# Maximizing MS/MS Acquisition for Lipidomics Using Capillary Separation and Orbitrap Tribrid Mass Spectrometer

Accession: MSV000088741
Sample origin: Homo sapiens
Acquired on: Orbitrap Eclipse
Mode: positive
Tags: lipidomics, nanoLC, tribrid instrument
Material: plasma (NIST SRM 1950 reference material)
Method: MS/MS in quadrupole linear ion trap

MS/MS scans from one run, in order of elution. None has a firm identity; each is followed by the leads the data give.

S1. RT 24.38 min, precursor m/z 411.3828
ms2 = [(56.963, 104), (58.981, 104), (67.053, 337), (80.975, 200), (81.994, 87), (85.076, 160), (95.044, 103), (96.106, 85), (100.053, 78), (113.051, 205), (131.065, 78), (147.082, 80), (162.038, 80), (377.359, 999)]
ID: No formula scored well. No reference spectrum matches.

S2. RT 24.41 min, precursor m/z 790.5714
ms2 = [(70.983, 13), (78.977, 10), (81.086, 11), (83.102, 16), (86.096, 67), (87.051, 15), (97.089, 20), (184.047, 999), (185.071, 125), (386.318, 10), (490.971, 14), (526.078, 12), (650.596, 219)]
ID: Ion formula probably C44H82NNaO7P+. This ion alone may not settle the call.

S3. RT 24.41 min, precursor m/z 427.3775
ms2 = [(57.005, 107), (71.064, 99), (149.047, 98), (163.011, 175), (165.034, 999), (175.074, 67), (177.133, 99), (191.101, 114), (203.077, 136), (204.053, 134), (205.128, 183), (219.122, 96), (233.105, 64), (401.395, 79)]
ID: Ion formula probably C26H51O4+. This scan alone may not settle the call.

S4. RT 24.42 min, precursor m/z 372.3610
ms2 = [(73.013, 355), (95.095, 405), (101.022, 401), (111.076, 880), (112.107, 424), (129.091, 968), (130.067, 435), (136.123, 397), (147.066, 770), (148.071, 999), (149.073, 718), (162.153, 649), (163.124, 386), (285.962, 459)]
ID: No formula scored well. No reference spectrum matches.

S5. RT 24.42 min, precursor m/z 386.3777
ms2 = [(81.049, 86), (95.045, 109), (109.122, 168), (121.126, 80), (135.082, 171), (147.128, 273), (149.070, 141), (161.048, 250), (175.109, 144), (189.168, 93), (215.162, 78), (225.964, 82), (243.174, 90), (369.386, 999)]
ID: The ion is C27H48N+. This scan alone may not settle the call. Some main peaks are unassigned, so the spectrum may be mixed.

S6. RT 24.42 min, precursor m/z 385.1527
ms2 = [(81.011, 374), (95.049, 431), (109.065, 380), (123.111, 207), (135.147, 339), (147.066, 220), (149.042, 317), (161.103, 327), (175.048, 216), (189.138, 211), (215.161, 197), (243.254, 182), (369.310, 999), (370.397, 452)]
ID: No formula scored well. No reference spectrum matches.

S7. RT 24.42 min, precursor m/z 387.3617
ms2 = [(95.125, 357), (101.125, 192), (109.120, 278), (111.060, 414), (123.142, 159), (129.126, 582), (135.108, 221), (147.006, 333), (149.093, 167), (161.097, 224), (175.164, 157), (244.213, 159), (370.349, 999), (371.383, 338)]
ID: The ion is C27H47O+. This scan alone may not settle the call. Some main peaks are unassigned, so the spectrum may be mixed.

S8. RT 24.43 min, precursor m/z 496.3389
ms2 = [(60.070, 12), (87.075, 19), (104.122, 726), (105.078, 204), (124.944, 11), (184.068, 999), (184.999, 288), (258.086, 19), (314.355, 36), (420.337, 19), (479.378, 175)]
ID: Ion formula probably C24H51NO7P+. Some main peaks are unassigned, so the spectrum may be mixed.

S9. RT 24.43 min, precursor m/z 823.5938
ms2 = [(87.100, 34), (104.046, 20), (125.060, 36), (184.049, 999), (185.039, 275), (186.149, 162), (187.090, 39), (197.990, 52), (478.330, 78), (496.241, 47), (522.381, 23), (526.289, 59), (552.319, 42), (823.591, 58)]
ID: A weak lead: PC 38:6, C46H80NO8P, [M+NH4]+. This scan alone may not settle the call.
Annotated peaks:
- 823.591: precursor
- 186.149: C10H20NO2+

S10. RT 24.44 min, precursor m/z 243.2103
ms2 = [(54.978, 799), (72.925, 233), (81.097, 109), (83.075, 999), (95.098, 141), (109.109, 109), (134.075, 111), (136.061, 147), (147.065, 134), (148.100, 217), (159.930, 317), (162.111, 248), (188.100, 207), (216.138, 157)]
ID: Ion formula probably C18H27+. This scan alone may not settle the call. Some main peaks are unassigned, so the spectrum may be mixed.

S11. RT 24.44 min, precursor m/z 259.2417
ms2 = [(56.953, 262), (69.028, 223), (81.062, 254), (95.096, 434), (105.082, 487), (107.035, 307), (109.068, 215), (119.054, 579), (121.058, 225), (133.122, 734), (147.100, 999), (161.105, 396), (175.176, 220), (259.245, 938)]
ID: No formula scored well. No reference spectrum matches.

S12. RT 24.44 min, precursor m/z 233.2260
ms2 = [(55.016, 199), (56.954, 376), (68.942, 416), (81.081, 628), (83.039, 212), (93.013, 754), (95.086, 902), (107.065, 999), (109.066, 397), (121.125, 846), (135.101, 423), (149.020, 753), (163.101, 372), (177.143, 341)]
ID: No formula scored well. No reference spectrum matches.

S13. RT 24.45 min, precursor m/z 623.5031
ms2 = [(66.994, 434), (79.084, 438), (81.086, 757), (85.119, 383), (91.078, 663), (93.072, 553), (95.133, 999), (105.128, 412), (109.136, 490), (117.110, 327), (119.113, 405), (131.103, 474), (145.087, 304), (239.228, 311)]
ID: The ion is C41H67O4+. This scan alone may not settle the call. Some main peaks are unassigned, so the spectrum may be mixed.

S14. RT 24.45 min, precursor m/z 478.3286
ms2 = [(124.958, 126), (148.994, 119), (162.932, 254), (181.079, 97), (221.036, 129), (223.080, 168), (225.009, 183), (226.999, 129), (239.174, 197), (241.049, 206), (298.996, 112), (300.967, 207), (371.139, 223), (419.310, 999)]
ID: Ion formula probably C24H49NO6P+. This ion alone may not settle the call.

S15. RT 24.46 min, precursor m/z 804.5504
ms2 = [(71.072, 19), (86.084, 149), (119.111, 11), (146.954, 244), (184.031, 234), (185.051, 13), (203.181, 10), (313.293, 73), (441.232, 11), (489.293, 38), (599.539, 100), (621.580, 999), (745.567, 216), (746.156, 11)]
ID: Likely formula C44H80NO8P ([M+Na]+, ion C44H80NNaO8P+). This scan alone may not settle the call.
Annotated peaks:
- 621.580: C40H77O4+ (C4H3NNaO4P lost)
- 599.539: C40H71O3+

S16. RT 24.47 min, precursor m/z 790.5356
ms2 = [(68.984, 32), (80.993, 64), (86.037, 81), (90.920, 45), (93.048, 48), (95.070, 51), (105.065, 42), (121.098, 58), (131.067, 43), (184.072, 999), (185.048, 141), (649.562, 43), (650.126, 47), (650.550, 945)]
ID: The ion is C45H77NO8P+. Class: Glycerophospholipids. This scan alone may not settle the call.
Annotated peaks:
- 650.550: C43H72NO3+ (C2H5O5P lost)
- 184.072: C5H15NO4P+

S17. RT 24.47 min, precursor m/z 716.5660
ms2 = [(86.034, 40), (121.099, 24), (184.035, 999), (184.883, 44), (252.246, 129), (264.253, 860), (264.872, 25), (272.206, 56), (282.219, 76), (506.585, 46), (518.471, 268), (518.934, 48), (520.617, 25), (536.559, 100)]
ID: Ion formula probably C40H78NO9+. This scan alone may not settle the call.

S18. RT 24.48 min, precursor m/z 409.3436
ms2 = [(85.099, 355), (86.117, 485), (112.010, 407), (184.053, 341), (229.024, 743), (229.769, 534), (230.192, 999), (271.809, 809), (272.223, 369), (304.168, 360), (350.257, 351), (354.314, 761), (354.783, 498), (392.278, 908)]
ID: The ion is C27H46NaO+. This ion alone may not settle the call. Some main peaks are unassigned, so the spectrum may be mixed.

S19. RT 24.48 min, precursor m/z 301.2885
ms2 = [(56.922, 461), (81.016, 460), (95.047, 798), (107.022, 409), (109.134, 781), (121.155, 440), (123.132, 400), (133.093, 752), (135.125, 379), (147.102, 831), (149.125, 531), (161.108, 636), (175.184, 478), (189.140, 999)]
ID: No formula scored well. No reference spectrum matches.

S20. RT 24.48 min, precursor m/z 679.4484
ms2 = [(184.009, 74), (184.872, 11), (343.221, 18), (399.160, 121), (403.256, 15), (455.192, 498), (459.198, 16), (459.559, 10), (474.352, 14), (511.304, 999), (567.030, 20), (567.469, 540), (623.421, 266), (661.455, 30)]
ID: Ion formula probably C42H64O5P+. This scan alone may not settle the call. Some main peaks are unassigned, so the spectrum may be mixed.

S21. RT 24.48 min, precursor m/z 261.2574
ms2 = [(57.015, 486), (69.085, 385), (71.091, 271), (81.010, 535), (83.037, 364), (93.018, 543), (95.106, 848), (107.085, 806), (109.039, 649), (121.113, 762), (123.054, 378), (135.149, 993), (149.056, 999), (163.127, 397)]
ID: No formula scored well. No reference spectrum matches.

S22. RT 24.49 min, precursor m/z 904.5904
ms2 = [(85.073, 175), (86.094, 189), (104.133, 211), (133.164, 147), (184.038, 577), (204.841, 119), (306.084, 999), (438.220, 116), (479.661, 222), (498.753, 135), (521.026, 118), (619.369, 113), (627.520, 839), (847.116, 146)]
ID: Ion formula probably C47H87NO13P+.

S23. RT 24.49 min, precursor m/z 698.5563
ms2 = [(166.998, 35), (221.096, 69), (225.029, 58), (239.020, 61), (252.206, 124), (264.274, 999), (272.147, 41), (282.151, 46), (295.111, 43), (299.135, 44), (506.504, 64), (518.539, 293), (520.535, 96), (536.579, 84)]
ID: Ion formula probably C40H76NO8+. Some main peaks are unassigned, so the spectrum may be mixed.

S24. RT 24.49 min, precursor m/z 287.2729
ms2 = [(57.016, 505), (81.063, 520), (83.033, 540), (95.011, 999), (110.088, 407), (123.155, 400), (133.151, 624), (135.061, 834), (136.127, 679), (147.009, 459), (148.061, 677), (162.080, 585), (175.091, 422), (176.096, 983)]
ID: The ion is C21H35+. This scan alone may not settle the call. Some main peaks are unassigned, so the spectrum may be mixed.

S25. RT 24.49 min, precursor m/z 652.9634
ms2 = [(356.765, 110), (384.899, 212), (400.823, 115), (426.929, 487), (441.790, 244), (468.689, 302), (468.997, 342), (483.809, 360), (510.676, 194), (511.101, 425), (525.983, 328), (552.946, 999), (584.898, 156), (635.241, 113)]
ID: Likely inorganic or metal-containing ion.

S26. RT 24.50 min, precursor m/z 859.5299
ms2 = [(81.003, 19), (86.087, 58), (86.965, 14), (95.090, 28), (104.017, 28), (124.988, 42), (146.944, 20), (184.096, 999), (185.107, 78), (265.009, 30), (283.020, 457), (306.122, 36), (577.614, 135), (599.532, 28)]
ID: Ion formula probably C43H81NaO13P+. This ion alone may not settle the call. Some main peaks are unassigned, so the spectrum may be mixed.

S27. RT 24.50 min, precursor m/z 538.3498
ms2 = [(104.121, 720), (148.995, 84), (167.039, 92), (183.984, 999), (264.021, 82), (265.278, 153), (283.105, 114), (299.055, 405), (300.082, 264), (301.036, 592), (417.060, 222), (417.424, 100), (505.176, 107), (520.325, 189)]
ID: Ion formula probably C26H53NO8P+. This ion alone may not settle the call. Some main peaks are unassigned, so the spectrum may be mixed.

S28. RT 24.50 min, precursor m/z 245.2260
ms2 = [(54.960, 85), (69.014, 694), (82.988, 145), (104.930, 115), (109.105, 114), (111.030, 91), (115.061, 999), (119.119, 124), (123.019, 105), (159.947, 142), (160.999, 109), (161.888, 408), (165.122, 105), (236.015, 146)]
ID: No formula scored well. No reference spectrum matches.

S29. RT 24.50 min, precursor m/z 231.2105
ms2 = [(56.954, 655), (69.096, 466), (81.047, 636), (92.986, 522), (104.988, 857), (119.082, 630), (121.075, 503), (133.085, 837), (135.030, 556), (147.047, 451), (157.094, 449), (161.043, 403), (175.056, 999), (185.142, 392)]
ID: No formula scored well. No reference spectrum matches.
